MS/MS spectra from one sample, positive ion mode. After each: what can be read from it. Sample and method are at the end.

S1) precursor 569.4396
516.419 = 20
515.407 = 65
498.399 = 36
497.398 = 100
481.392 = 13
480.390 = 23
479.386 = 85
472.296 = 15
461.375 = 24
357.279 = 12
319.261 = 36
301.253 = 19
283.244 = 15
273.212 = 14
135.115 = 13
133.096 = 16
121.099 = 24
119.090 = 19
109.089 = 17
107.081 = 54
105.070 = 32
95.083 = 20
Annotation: Ion formula probably C33H61O7+. (p = 0.59). RT = 1046 s.
Annotated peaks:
  m/z 515.407 C33H55O4+ loss of 3 H2O
  m/z 497.398 C33H53O3+ loss of H8O4
  m/z 479.386 C33H51O2+ loss of H10O5
  m/z 319.261 C21H35O2+
  m/z 301.253 C21H33O+
  m/z 135.115 C10H15+
  m/z 121.099 C9H13+
  m/z 105.070 C8H9+
Structure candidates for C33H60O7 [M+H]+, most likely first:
  muricin D, CCCCCCCC(O)C(O)CCC(O)C1CCC(CCCCCCCCCCC(O)CC2=CC(C)OC2=O)O1 (20%)
  muricin E, CCCCCCCC(O)C(O)CCCCCC(O)C1CCC(CCCCCCCC(O)CC2=CC(C)OC2=O)O1 (8%)
  CCCC(C)C=C(C)C(O)C(C)C=CCCC(O)C(C)C(O)C(C)C(O)C(C)C1OC(C(C)C(=O)O)CCC1C (3%)
  other (69%)

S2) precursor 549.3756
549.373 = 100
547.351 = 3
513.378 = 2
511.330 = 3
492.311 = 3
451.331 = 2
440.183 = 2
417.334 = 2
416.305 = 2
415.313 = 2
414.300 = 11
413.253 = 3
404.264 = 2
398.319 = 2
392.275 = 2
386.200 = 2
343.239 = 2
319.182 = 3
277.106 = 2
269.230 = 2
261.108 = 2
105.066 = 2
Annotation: Neutral losses: C5H8O4 to 417.334. RT = 1050 s

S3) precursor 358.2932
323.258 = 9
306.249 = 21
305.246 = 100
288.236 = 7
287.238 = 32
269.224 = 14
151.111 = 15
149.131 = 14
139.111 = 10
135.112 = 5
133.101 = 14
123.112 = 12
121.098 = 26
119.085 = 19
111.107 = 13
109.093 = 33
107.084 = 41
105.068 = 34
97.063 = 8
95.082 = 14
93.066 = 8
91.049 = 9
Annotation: C20H40NO4+; most likely C20H36O4 as [M+NH4]+. No structure assigned. (p = 0.87). RT = 1060 s.
Annotated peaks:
  m/z 323.258 C20H35O3+ loss of H2O + NH3
  m/z 305.246 C20H33O2+ loss of 2 H2O + NH3
  m/z 287.238 C20H31O+ loss of H9NO3
  m/z 269.224 C20H29+ loss of H11NO4
  m/z 151.111 C10H15O+
  m/z 149.131 C11H17+
  m/z 139.111 C9H15O+
  m/z 133.101 C10H13+
  m/z 119.085 C9H11+
  m/z 107.084 C8H11+
  m/z 105.068 C8H9+
  m/z 97.063 C6H9O+

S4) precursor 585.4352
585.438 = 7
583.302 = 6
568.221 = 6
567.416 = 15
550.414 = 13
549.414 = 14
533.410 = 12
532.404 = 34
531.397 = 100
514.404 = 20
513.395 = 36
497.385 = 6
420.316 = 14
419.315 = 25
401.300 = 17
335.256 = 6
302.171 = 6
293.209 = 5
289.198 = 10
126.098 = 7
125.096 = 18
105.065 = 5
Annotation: Ion formula probably C33H61O8+. (p = 0.59). RT = 1067 s.
Annotated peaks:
  m/z 585.438 C33H61O8+ precursor
  m/z 567.416 C33H59O7+ loss of H2O
  m/z 549.414 C33H57O6+ loss of 2 H2O
  m/z 531.397 C33H55O5+ loss of 3 H2O
  m/z 513.395 C33H53O4+ loss of H8O4
  m/z 497.385 C29H53O6+ loss of C4H8O2
  m/z 335.256 C21H35O3+
  m/z 293.209 C18H29O3+
  m/z 289.198 C15H29O5+
  m/z 125.096 C8H13O+
Structure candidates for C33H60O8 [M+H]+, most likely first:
  PM-Toxin A, CCCCCC(O)CC(=O)CCCCCC(O)CC(=O)CCCCCC(O)CC(=O)CCCCCC(O)CC(C)=O (14%)
  CCCCC(C(CCCC(=O)O)C(C)CCCC(=O)O)C(CCCC)C(CCCC(=O)O)C(C)(C)CCCC(=O)O (4%)
  other (82%)

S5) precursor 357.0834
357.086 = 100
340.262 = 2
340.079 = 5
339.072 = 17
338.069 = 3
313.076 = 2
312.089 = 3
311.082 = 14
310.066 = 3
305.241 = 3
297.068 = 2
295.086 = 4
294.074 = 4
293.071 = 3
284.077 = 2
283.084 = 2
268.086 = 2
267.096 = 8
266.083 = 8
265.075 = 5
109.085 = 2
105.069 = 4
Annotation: Neutral losses: H2O to 339.072, C2H2O3 to 283.084. RT = 1071 s

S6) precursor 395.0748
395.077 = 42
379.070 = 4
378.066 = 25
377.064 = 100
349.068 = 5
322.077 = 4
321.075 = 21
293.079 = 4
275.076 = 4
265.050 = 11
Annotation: Tentatively Tetracenomycin B3, COc1cc(O)c2c(c1)C(=O)c1cc3cc(O)c(C(=O)O)c(C)c3c(O)c1C2=O (C21H14O8, [M+H]+). (p = 0.51). RT = 1079 s.
Annotated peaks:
  m/z 395.077 C21H15O8+ precursor
  m/z 377.064 C21H13O7+ loss of H2O
  m/z 349.068 C20H13O6+ loss of CH2O2
  m/z 321.075 C19H13O5+ loss of C2H2O3
  m/z 293.079 C18H13O4+ loss of C3H2O4
  m/z 265.050 C16H9O4+ loss of C5H6O4
Structure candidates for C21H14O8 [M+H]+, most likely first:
  Tetracenomycin B3, COc1cc(O)c2c(c1)C(=O)c1cc3cc(O)c(C(=O)O)c(C)c3c(O)c1C2=O (51%)
  other (49%)

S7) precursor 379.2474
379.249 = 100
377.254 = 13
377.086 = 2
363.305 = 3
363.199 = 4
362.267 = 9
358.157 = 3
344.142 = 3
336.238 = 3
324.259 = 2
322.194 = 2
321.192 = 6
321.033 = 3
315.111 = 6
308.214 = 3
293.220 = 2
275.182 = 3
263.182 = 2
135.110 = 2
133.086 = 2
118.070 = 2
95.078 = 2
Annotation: Neutral losses: HNCO to 336.238. Low-mass fragments fit 135.110 C5H15N2O2+. RT = 1087 s

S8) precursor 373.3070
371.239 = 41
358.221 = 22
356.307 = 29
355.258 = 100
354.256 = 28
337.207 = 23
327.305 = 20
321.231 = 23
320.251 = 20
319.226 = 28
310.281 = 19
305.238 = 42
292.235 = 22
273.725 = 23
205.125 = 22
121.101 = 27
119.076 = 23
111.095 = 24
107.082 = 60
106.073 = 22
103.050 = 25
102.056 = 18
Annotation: Low-mass fragments fit 121.101 C9H13+, 102.056 C4H8NO2+. RT = 1092 s

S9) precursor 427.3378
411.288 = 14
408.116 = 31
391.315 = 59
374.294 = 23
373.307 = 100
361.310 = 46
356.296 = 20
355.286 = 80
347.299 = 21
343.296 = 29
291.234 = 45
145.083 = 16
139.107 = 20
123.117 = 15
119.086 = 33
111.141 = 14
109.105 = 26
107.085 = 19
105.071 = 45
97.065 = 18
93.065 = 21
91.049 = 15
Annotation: Neutral losses: 2 H2O to 391.315, 3 H2O to 373.307. RT = 1093 s

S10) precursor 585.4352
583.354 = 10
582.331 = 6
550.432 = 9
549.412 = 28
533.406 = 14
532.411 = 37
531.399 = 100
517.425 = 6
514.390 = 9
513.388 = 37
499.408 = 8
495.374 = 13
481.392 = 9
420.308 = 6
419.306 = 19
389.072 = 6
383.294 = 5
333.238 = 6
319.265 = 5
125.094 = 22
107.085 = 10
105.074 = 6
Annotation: Ion formula probably C33H61O8+. (p = 0.81). RT = 1103 s.
Annotated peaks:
  m/z 549.412 C33H57O6+ loss of 2 H2O
  m/z 533.406 C29H57O8+ loss of C4H4
  m/z 531.399 C33H55O5+ loss of 3 H2O
  m/z 513.388 C33H53O4+ loss of H8O4
  m/z 481.392 C29H53O5+ loss of C4H8O3
  m/z 319.265 C21H35O2+
  m/z 125.094 C8H13O+
  m/z 107.085 C8H11+
Structure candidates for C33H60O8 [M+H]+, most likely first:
  PM-Toxin A, CCCCCC(O)CC(=O)CCCCCC(O)CC(=O)CCCCCC(O)CC(=O)CCCCCC(O)CC(C)=O (14%)
  CCCCC(C(CCCC(=O)O)C(C)CCCC(=O)O)C(CCCC)C(CCCC(=O)O)C(C)(C)CCCC(=O)O (6%)
  other (80%)

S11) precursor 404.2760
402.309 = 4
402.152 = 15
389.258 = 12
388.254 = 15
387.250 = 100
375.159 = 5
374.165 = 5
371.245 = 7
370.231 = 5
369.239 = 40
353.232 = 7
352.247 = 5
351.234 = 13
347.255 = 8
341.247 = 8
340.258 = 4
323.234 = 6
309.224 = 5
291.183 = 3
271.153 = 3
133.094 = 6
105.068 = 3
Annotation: Ion formula probably C24H38NO4+. Likely class: Steroids and steroid derivatives. (p = 0.59). RT = 1110 s.
Annotated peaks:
  m/z 387.250 C24H35O4+ loss of NH3
  m/z 369.239 C24H33O3+ loss of H2O + NH3
  m/z 352.247 C20H34NO4+ loss of C4H4
  m/z 351.234 C24H31O2+ loss of 2 H2O + NH3
  m/z 347.255 C22H35O3+ loss of C2H3NO
  m/z 341.247 C23H33O2+ loss of CH5NO2
  m/z 323.234 C23H31O+ loss of CH7NO3

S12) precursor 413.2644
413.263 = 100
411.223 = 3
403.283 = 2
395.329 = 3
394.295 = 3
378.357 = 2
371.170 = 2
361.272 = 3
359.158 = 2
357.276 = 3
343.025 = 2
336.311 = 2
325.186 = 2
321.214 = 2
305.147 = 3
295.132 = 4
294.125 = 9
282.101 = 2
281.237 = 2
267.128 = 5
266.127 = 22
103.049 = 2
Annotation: The ion is C24H38NaO4+. Another ion of the same compound would help confirm this. RT = 1128 s

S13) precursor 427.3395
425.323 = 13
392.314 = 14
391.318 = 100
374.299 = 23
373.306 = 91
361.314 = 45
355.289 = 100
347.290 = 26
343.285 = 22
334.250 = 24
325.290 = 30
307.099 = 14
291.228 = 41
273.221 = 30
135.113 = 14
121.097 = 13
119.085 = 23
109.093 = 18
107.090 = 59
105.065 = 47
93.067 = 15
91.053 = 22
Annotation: Neutral losses: 2 H2O to 391.318, 3 H2O to 373.306. RT = 1128 s

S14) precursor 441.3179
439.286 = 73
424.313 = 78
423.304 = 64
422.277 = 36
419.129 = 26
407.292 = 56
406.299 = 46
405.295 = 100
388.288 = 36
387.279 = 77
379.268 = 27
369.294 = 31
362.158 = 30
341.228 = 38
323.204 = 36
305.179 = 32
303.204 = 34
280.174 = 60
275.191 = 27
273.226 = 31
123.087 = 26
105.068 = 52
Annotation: Neutral losses: H2O to 423.304, 2 H2O to 405.295. RT = 1137 s

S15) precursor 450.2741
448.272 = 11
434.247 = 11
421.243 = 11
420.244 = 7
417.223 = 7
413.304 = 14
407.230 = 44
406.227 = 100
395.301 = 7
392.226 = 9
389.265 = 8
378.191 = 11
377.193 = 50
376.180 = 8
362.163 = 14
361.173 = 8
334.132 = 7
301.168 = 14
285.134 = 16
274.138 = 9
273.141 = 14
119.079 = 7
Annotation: Ranked ion formulas (unconfirmed): C27H36N3O3+ (score 0.12, explains 75%). Low-mass fragments fit 119.079 C4H11N2O2+. RT = 1146 s

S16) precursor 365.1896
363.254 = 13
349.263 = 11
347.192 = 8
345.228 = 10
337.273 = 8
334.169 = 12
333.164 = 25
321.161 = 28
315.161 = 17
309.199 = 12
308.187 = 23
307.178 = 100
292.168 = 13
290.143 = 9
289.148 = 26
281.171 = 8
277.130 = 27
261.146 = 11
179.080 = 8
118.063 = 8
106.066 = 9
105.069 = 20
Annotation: Neutral losses: CH4O to 333.164. RT = 1147 s

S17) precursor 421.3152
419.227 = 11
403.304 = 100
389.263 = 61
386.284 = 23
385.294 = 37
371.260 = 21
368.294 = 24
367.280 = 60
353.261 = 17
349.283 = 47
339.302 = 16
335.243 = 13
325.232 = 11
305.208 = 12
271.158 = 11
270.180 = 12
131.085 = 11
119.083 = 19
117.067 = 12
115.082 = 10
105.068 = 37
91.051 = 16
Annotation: Ranked ion formulas (unconfirmed): C23H41N4O3+ (score 0.16, explains 87%). Neutral losses: H2O to 403.304, 2 H2O to 385.294, 3 H2O to 367.280. RT = 1152 s

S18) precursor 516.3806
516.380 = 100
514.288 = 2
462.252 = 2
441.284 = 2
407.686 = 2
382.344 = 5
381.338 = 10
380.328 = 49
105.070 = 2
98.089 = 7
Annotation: Ion formula probably C35H50NO2+. Likely class: Steroids and steroid derivatives. (p = 0.86). RT = 1164 s.
Annotated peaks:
  m/z 516.380 C35H50NO2+ precursor
  m/z 382.344 C27H44N+ loss of C8H6O2
  m/z 380.328 C27H42N+ loss of C8H8O2
Structure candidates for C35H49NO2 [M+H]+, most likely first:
  CC1CCC2C(C)C3C(CC4C5CC=C6CC(OC(=O)Cc7ccccc7)CCC6(C)C5CCC43C)N2C1 (in silico) (8%)
  CC1CCC2C(C)C3CCC4C(CC5C4CC=C4CC(OC(=O)Cc6ccccc6)CCC45C)C3CN2C1 (in silico) (6%)
  other (86%)

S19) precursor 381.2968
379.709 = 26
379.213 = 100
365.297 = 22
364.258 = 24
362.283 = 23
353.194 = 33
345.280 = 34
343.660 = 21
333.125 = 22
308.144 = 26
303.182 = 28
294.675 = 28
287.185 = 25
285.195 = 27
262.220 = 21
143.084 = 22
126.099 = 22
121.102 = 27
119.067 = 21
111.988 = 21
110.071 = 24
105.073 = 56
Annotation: Low-mass fragments fit 121.102 C9H13+. RT = 1176 s

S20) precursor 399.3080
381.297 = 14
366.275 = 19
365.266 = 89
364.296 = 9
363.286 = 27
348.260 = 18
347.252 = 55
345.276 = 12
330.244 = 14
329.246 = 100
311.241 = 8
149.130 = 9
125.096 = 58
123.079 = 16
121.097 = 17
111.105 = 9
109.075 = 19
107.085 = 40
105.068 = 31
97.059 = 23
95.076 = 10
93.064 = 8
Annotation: Ion formula probably C23H43O5+. (p = 0.58). RT = 1177 s.
Annotated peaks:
  m/z 381.297 C23H41O4+ loss of H2O
  m/z 365.266 C22H37O4+ loss of CH6O
  m/z 363.286 C23H39O3+ loss of 2 H2O
  m/z 345.276 C23H37O2+ loss of 3 H2O
  m/z 329.246 C22H33O2+ loss of CH10O3
  m/z 149.130 C11H17+
  m/z 125.096 C8H13O+
  m/z 123.079 C8H11O+
  m/z 107.085 C8H11+
  m/z 105.068 C8H9+

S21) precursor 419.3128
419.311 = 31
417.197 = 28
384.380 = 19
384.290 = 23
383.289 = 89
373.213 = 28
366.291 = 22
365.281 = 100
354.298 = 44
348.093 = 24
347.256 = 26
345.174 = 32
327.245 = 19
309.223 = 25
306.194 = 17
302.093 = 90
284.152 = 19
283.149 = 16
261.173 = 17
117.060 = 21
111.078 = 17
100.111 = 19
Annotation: Neutral losses: 2 H2O to 383.289, 3 H2O to 365.281. Low-mass fragments fit 100.111 C6H14N+. RT = 1183 s

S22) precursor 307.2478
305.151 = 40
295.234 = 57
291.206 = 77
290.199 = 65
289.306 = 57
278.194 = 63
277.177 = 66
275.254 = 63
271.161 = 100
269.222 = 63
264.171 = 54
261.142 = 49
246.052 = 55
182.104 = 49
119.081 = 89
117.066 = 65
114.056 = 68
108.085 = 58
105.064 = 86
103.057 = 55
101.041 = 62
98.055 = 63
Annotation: Low-mass fragments fit 105.064 C3H9N2O2+. RT = 1189 s

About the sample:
Organism or sample type: Bacteria (unidentified marine isolate)
Instrument: micrOTOF-Q II
Study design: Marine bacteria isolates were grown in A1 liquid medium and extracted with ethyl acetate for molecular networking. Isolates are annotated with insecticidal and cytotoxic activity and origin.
Medium: A1 liquid medium
Material: bacterial culture extract
Method: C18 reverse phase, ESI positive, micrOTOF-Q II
Extract: ethyl acetate
Insecticidal activity class: C
Title: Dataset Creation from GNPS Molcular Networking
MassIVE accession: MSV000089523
